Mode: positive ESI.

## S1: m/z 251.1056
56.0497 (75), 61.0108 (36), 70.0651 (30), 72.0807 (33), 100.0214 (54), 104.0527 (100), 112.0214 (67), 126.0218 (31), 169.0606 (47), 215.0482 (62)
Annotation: Tentatively H-Met-Thr-OH, CSCCC(N)C(=O)NC(C(=O)O)C(C)O or a related isomer (C9H18N2O4S, [M+H]+). Likely class: Carboxylic acids and derivatives. Observed at 0.4 min.
Candidates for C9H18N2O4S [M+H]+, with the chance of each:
H-Met-Thr-OH, CSCCC(N)C(=O)NC(C(=O)O)C(C)O (51%)
not listed (49%)
Peak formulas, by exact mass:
169.0606 C7H9N2O3+ loss of C2H10OS
126.0218 C2H8NO3S+ loss of C7H11NO
112.0214 C5H6NS+ loss of C4H13NO4
104.0527 C4H10NS+ loss of C5H9NO4
100.0214 C4H6NS+ loss of C5H13NO4
72.0807 C4H10N+ loss of C5H9NO4S
70.0651 C4H8N+ loss of C5H11NO4S
61.0108 C2H5S+ loss of C7H14N2O4
56.0497 C3H6N+ loss of C6H13NO4S

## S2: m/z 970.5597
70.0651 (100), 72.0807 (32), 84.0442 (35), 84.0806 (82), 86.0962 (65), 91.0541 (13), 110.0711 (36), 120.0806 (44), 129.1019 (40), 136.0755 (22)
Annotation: Fragments with one fitting formula: 136.0755 C8H10NO+, 129.1019 C6H13N2O+, 120.0806 C8H10N+, 110.0711 C5H8N3+, 91.0541 C7H7+, 86.0962 C5H12N+, 84.0806 C5H10N+, 84.0442 C4H6NO+, 72.0807 C4H10N+, 70.0651 C4H8N+. Commonly read as 136.0755 (tyrosine immonium), 120.0806 (phenylalanine immonium), 110.0711 (histidine immonium), though other structures fit. Observed at 2.6 min.

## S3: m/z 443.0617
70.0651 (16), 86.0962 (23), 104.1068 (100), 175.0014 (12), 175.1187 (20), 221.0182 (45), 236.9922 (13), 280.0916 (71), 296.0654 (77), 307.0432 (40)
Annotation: Fragments with one fitting formula: 104.1068 C5H14NO+, 86.0962 C5H12N+, 70.0651 C4H8N+. Commonly read as 104.1068 (choline), 70.0651 (proline immonium), though other structures fit. Observed at 0.3 min.

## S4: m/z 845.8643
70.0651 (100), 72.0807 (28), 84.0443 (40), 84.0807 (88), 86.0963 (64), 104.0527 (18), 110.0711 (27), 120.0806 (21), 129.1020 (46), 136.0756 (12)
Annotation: Fragments with one fitting formula: 136.0756 C8H10NO+, 129.1020 C6H13N2O+, 120.0806 C8H10N+, 110.0711 C5H8N3+, 86.0963 C5H12N+, 84.0807 C5H10N+, 84.0443 C4H6NO+, 72.0807 C4H10N+, 70.0651 C4H8N+. Commonly read as 120.0806 (phenylalanine immonium), 110.0711 (histidine immonium), 84.0807 (lysine or pipecolate immonium), though other structures fit. Observed at 6.0 min.

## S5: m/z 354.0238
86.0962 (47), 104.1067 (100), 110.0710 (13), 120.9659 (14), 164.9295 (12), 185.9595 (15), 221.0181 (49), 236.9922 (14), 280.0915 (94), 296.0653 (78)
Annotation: Fragments with one fitting formula: 110.0710 C5H8N3+, 104.1067 C5H14NO+, 86.0962 C5H12N+. Commonly read as 104.1067 (choline), 86.0962 (leucine or isoleucine immonium), though other structures fit. Observed at 0.4 min.

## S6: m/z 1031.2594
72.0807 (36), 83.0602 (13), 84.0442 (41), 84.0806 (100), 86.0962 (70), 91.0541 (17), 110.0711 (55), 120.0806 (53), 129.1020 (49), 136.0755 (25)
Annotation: Fragments with one fitting formula: 136.0755 C8H10NO+, 129.1020 C6H13N2O+, 120.0806 C8H10N+, 110.0711 C5H8N3+, 91.0541 C7H7+, 86.0962 C5H12N+, 84.0806 C5H10N+, 84.0442 C4H6NO+, 83.0602 C4H7N2+, 72.0807 C4H10N+. Commonly read as 136.0755 (tyrosine immonium), 120.0806 (phenylalanine immonium), 110.0711 (histidine immonium), though other structures fit. Observed at 2.5 min.

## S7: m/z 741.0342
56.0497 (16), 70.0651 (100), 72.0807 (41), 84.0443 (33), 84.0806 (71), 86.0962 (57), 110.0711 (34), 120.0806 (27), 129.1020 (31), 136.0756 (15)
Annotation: Fragments with one fitting formula: 136.0756 C8H10NO+, 129.1020 C6H13N2O+, 120.0806 C8H10N+, 110.0711 C5H8N3+, 86.0962 C5H12N+, 84.0806 C5H10N+, 84.0443 C4H6NO+, 72.0807 C4H10N+, 70.0651 C4H8N+, 56.0497 C3H6N+. Commonly read as 136.0756 (tyrosine immonium), 120.0806 (phenylalanine immonium), 110.0711 (histidine immonium), though other structures fit. Observed at 2.4 min.

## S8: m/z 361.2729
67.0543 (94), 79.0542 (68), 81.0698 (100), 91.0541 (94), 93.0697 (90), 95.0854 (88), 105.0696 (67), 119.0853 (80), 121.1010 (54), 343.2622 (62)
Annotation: Losses from the precursor: H2O to 343.2622. Fragments with one fitting formula: 121.1010 C9H13+, 119.0853 C9H11+, 105.0696 C8H9+, 95.0854 C7H11+, 93.0697 C7H9+, 91.0541 C7H7+, 81.0698 C6H9+, 79.0542 C6H7+, 67.0543 C5H7+. Commonly read as 91.0541 (benzyl or tropylium), though other structures fit. Observed at 3.4 min.

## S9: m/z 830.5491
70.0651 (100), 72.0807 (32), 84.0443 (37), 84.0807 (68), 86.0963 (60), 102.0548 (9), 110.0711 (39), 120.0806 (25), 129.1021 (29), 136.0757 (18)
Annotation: Fragments with one fitting formula: 136.0757 C8H10NO+, 129.1021 C6H13N2O+, 120.0806 C8H10N+, 110.0711 C5H8N3+, 102.0548 C4H8NO2+, 86.0963 C5H12N+, 84.0807 C5H10N+, 84.0443 C4H6NO+, 72.0807 C4H10N+, 70.0651 C4H8N+. Commonly read as 136.0757 (tyrosine immonium), 120.0806 (phenylalanine immonium), 110.0711 (histidine immonium), though other structures fit. Observed at 6.1 min.

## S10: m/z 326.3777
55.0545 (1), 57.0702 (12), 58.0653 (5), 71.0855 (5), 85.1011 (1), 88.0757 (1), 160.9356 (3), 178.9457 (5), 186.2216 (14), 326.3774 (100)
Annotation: Likely Didecyl-dimethylammonium, CCCCCCCCCC[N+](C)(C)CCCCCCCCCC or a close isomer (C22H48N, [M]+). Observed at 4.2 min.
Candidates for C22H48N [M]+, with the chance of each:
Didecyl-dimethylammonium, CCCCCCCCCC[N+](C)(C)CCCCCCCCCC (47%)
not listed (53%)
Peak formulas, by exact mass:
326.3774 C22H48N+ precursor
186.2216 C12H28N+ loss of C10H20
85.1011 C6H13+
71.0855 C5H11+
58.0653 C3H8N+
57.0702 C4H9+
55.0545 C4H7+

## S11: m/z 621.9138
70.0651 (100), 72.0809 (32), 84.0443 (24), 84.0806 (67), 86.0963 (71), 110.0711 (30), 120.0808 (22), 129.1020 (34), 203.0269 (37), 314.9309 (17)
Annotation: Fragments with one fitting formula: 129.1020 C6H13N2O+, 120.0808 C8H10N+, 110.0711 C5H8N3+, 86.0963 C5H12N+, 84.0806 C5H10N+, 84.0443 C4H6NO+, 72.0809 C4H10N+, 70.0651 C4H8N+. Commonly read as 120.0808 (phenylalanine immonium), 110.0711 (histidine immonium), 86.0963 (leucine or isoleucine immonium), though other structures fit. Observed at 2.4 min.

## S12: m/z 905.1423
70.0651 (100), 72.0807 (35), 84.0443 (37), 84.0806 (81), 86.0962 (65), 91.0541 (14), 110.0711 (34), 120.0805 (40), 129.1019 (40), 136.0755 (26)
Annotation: Fragments with one fitting formula: 136.0755 C8H10NO+, 129.1019 C6H13N2O+, 120.0805 C8H10N+, 110.0711 C5H8N3+, 91.0541 C7H7+, 86.0962 C5H12N+, 84.0806 C5H10N+, 84.0443 C4H6NO+, 72.0807 C4H10N+, 70.0651 C4H8N+. Commonly read as 136.0755 (tyrosine immonium), 120.0805 (phenylalanine immonium), 110.0711 (histidine immonium), though other structures fit. Observed at 2.5 min.

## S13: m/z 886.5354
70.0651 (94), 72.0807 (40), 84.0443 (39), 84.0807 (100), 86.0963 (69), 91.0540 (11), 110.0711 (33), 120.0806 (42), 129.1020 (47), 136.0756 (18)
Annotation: Fragments with one fitting formula: 136.0756 C8H10NO+, 129.1020 C6H13N2O+, 120.0806 C8H10N+, 110.0711 C5H8N3+, 91.0540 C7H7+, 86.0963 C5H12N+, 84.0807 C5H10N+, 84.0443 C4H6NO+, 72.0807 C4H10N+, 70.0651 C4H8N+. Commonly read as 136.0756 (tyrosine immonium), 120.0806 (phenylalanine immonium), 110.0711 (histidine immonium), though other structures fit. Observed at 2.5 min.

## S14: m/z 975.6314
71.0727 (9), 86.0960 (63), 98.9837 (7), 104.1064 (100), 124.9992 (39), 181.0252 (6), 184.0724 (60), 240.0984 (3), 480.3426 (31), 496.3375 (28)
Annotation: Fragments with one fitting formula: 104.1064 C5H14NO+, 86.0960 C5H12N+. Commonly read as 104.1064 (choline), though other structures fit. Observed at 3.0 min.

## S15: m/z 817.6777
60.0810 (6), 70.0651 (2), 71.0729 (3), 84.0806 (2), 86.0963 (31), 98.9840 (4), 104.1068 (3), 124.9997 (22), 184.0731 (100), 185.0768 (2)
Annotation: Fragments with one fitting formula: 86.0963 C5H12N+, 60.0810 C3H10N+. Observed at 5.7 min.

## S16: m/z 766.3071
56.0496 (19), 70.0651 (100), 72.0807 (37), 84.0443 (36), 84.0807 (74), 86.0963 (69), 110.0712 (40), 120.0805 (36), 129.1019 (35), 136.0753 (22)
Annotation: Fragments with one fitting formula: 136.0753 C8H10NO+, 129.1019 C6H13N2O+, 120.0805 C8H10N+, 110.0712 C5H8N3+, 86.0963 C5H12N+, 84.0807 C5H10N+, 84.0443 C4H6NO+, 72.0807 C4H10N+, 70.0651 C4H8N+, 56.0496 C3H6N+. Commonly read as 136.0753 (tyrosine immonium), 120.0805 (phenylalanine immonium), 110.0712 (histidine immonium), though other structures fit. Observed at 6.0 min.

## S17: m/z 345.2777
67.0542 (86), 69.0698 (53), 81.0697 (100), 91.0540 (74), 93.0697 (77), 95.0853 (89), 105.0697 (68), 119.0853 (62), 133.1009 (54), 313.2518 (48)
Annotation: Tentative formulas, best first: C23H37O2+, score 0.88. Assuming C23H37O2+: peaks explained: 313.2518 C22H33O+, 133.1009 C10H13+, 119.0853 C9H11+, 105.0697 C8H9+, 95.0853 C7H11+, 93.0697 C7H9+, 91.0540 C7H7+, 81.0697 C6H9+, 69.0698 C5H9+, 67.0542 C5H7+. Losses from the precursor: CH4O to 313.2518. Observed at 3.5 min.

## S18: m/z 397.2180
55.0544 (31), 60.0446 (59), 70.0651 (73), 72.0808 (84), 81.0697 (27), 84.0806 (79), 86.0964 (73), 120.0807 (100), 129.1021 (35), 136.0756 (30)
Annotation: Tentative formulas, best first: C17H29N6O5+, score 0.18. Fragments with one fitting formula: 136.0756 C8H10NO+, 129.1021 C6H13N2O+, 120.0807 C8H10N+, 86.0964 C5H12N+, 84.0806 C5H10N+, 81.0697 C6H9+, 72.0808 C4H10N+, 70.0651 C4H8N+, 60.0446 C2H6NO+, 55.0544 C4H7+. Commonly read as 136.0756 (tyrosine immonium), 120.0807 (phenylalanine immonium), 86.0964 (leucine or isoleucine immonium), though other structures fit. Observed at 1.0 min.

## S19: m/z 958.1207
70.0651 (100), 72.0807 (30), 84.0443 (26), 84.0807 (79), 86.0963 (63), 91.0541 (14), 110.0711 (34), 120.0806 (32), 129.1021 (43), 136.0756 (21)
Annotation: Fragments with one fitting formula: 136.0756 C8H10NO+, 129.1021 C6H13N2O+, 120.0806 C8H10N+, 110.0711 C5H8N3+, 91.0541 C7H7+, 86.0963 C5H12N+, 84.0807 C5H10N+, 84.0443 C4H6NO+, 72.0807 C4H10N+, 70.0651 C4H8N+. Commonly read as 136.0756 (tyrosine immonium), 120.0806 (phenylalanine immonium), 110.0711 (histidine immonium), though other structures fit. Observed at 5.9 min.

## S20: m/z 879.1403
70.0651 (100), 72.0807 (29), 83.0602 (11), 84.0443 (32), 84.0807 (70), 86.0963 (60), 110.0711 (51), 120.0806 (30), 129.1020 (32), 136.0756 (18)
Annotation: Fragments with one fitting formula: 136.0756 C8H10NO+, 129.1020 C6H13N2O+, 120.0806 C8H10N+, 110.0711 C5H8N3+, 86.0963 C5H12N+, 84.0807 C5H10N+, 84.0443 C4H6NO+, 83.0602 C4H7N2+, 72.0807 C4H10N+, 70.0651 C4H8N+. Commonly read as 136.0756 (tyrosine immonium), 120.0806 (phenylalanine immonium), 110.0711 (histidine immonium), though other structures fit. Observed at 2.5 min.

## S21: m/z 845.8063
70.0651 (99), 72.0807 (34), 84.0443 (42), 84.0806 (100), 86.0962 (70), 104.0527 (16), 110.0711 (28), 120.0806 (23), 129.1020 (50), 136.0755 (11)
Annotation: Fragments with one fitting formula: 136.0755 C8H10NO+, 129.1020 C6H13N2O+, 120.0806 C8H10N+, 110.0711 C5H8N3+, 86.0962 C5H12N+, 84.0806 C5H10N+, 84.0443 C4H6NO+, 72.0807 C4H10N+, 70.0651 C4H8N+. Commonly read as 120.0806 (phenylalanine immonium), 110.0711 (histidine immonium), 86.0962 (leucine or isoleucine immonium), though other structures fit. Observed at 2.5 min.

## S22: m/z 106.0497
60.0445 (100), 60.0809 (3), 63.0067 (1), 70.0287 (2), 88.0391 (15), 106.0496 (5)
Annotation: [M+H]+ of C3H7NO3, probably SERINE, NC(CO)C(=O)O. Observed at 0.4 min.
Candidates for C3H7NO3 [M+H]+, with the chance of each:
SERINE, NC(CO)C(=O)O (82%)
not listed (18%)
Peak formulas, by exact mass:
106.0496 C3H8NO3+ precursor
88.0391 C3H6NO2+ loss of H2O
60.0445 C2H6NO+ loss of CH2O2

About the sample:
Source: Mus musculus
Mass spectrometer: Q Exactive
Study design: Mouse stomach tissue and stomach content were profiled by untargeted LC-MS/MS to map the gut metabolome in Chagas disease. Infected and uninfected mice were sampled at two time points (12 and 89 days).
Sample metadata: method: C8 reverse phase, positive ESI, Q Exactive Plus, ddMS2; time: 12 days; health: Chagas disease (infected); material: stomach tissue; stomach position: middle
Study: Mice GIMap Stomach Positive
